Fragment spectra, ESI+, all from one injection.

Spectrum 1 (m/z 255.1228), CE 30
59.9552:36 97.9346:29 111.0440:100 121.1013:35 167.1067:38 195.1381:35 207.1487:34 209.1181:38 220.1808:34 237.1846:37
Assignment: Tentative composition C13H19O5+. This ion alone may not settle the call. The spectrum may be mixed. RT 0.6 min.
Peaks: 111.0440 = C6H7O2+; 121.1013 = C9H13+; 167.1067 = C10H15O2+ loss of C3H4O3

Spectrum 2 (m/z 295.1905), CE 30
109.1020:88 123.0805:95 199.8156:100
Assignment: Ion formula C17H27O4+; adduct and structure open. A better scan would help confirm this. The spectrum may be mixed. RT 0.6 min.

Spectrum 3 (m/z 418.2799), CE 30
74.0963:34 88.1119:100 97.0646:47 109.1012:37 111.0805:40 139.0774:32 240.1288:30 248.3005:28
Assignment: Tentative composition C21H40NO7+. A better scan would help confirm this. The spectrum may be mixed. RT 0.6 min.
Peaks: 74.0963 = C4H12N+; 88.1119 = C5H14N+; 97.0646 = C6H9O+; 109.1012 = C8H13+; 111.0805 = C7H11O+

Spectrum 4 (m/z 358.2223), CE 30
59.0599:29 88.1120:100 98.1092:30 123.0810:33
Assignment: Tentative composition C18H32NO6+. A better scan would help confirm this. The spectrum may be mixed. RT 0.6 min.
Peaks: 88.1120 = C5H14N+; 123.0810 = C8H11O+

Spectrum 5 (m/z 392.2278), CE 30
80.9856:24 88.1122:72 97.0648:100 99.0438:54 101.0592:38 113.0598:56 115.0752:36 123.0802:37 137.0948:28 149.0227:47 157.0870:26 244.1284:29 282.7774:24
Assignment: Ion formula C18H34NO8+; adduct and structure open. A better scan would help confirm this. RT 0.6 min.
Peaks: 97.0648 = C6H9O+; 99.0438 = C5H7O2+; 101.0592 = C5H9O2+; 113.0598 = C6H9O2+; 115.0752 = C6H11O2+; 123.0802 = C8H11O+; 149.0227 = C8H5O3+

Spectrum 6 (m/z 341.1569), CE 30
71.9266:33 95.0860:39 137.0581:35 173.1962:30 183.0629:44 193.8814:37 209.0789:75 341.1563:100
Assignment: Tentative composition C15H26NaO7+. The call may need more than this one scan. The spectrum may be mixed. RT 0.6 min.
Peaks: 95.0860 = C7H11+; 183.0629 = C7H12NaO4+; 209.0789 = C9H14NaO4+; 341.1563 = C15H26NaO7+ precursor

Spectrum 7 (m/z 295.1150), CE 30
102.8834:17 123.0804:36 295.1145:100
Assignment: Ion C13H20NaO6+, likely [M+Na]+ of C13H20O6; structure open. This ion alone may not settle the call. The spectrum may be mixed. RT 0.6 min.
Peaks: 123.0804 = C8H11O+; 295.1145 = C13H20NaO6+ precursor

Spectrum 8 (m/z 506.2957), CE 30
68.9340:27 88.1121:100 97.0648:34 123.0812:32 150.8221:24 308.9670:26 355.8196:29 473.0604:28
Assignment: Small ions: 97.0648 C6H9O+, 88.1121 C5H14N+. No formula scored well. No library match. The spectrum may be mixed. RT 0.6 min.

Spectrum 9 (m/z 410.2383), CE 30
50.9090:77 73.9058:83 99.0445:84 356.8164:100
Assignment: Tentative composition C18H36NO9+. This ion alone may not settle the call. Some main peaks are unassigned, so the spectrum may be mixed. RT 0.6 min.

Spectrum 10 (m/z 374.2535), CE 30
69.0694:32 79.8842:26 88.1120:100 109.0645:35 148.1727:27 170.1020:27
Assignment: Tentative composition C19H36NO6+. A better scan would help confirm this. The spectrum may be mixed. RT 0.6 min.
Peaks: 69.0694 = C5H9+; 88.1120 = C5H14N+; 109.0645 = C7H9O+

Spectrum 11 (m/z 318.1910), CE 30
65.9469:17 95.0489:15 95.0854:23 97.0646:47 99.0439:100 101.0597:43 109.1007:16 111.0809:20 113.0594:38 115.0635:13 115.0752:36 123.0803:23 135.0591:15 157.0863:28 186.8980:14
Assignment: Tentative composition C15H28NO6+. RT 0.6 min.
Peaks: 95.0489 = C6H7O+; 95.0854 = C7H11+; 97.0646 = C6H9O+; 99.0439 = C5H7O2+; 101.0597 = C5H9O2+; 109.1007 = C8H13+; 111.0809 = C7H11O+; 113.0594 = C6H9O2+; 115.0752 = C6H11O2+; 123.0803 = C8H11O+; 157.0863 = C8H13O3+

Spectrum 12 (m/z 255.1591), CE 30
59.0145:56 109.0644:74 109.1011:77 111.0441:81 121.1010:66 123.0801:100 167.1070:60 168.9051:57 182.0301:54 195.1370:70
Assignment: Tentative composition C14H23O4+. The spectrum may be mixed. RT 0.6 min.
Peaks: 109.0644 = C7H9O+; 109.1011 = C8H13+; 111.0441 = C6H7O2+; 121.1010 = C9H13+; 123.0801 = C8H11O+; 167.1070 = C10H15O2+ loss of C4H8O2; 195.1370 = C12H19O2+ loss of C2H4O2
Chance of each structure for C14H22O4 [M+H]+: CCOC(=O)C(C)=C1CC(COC(C)=O)C1(C)C, p=0.04; COC(=O)C1C(CC(C)(C(C)=O)C(C)=O)C1(C)C, p=0.03; CC(C)C(=O)OC1CC2(O)C(=O)CC1(C)C2(C)C (in silico), p=0.03; not listed, p=0.90

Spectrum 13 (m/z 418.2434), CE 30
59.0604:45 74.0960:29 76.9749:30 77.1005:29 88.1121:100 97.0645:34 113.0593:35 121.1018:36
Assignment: Tentative composition C20H36NO8+. A better scan would help confirm this. The spectrum may be mixed. RT 0.6 min.
Peaks: 74.0960 = C4H12N+; 88.1121 = C5H14N+; 97.0645 = C6H9O+; 113.0593 = C6H9O2+; 121.1018 = C9H13+

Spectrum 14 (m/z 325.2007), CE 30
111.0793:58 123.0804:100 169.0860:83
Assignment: Ion formula C18H29O5+; adduct and structure open. A better scan would help confirm this. The spectrum may be mixed. RT 0.6 min.
Peaks: 111.0793 = C7H11O+; 123.0804 = C8H11O+; 169.0860 = C9H13O3+

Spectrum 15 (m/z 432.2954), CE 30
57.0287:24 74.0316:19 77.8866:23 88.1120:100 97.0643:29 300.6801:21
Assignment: Tentative composition C22H42NO7+. A better scan would help confirm this. The spectrum may be mixed. RT 0.6 min.
Peaks: 88.1120 = C5H14N+; 97.0643 = C6H9O+

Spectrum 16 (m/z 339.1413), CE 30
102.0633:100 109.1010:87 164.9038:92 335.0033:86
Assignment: Ion formula C15H24NaO7+; adduct and structure open. This ion alone may not settle the call. Some main peaks are unassigned, so the spectrum may be mixed. The spectrum may be mixed. RT 0.6 min.

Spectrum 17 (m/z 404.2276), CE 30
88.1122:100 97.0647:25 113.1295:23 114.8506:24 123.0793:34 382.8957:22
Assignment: Small ions: 97.0647 C6H9O+, 88.1122 C5H14N+. No formula scored well. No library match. The spectrum may be mixed. RT 0.6 min.

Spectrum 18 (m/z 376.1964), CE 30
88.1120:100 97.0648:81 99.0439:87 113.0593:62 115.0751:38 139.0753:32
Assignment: Tentative composition C17H30NO8+. The spectrum may be mixed. RT 0.6 min.
Peaks: 97.0648 = C6H9O+; 99.0439 = C5H7O2+; 113.0593 = C6H9O2+; 115.0751 = C6H11O2+; 139.0753 = C8H11O2+

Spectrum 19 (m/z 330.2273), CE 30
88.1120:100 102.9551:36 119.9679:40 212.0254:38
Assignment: Tentative composition C17H32NO5+. Some main peaks are unassigned, so the spectrum may be mixed. The spectrum may be mixed. RT 0.6 min.

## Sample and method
Organism: Caenorhabditis elegans
Acquired on: Thermo Orbitrap ID-X Tribrid
Time: day 1 adult
Genotype: osm-8(dr170) mutant
Method: positive mode lipidomics, C18
Medium: NGM plates with OP50, 51 mM NaCl
Material: whole worms (day 1 adults)
Sample: sample source: C.Elegans tissue
Project: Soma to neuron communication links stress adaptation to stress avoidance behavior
